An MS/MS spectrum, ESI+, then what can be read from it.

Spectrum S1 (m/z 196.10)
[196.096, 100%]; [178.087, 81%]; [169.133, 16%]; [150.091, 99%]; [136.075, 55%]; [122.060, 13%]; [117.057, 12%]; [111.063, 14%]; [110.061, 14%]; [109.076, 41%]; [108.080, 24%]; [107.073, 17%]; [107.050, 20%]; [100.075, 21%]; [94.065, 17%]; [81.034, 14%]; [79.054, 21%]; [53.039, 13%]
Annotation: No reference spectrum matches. No formula scored well. RT 272 s.

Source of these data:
Source: Homo sapiens
MS platform: Q Exactive
Method: pHILIC, Q Exactive, positive mode MS/MS
Smoking: ExSmoker
Material: urine
Clinical group: resistant hypertension patients
Extract: chloroform/methanol/water (1:3:1)
Data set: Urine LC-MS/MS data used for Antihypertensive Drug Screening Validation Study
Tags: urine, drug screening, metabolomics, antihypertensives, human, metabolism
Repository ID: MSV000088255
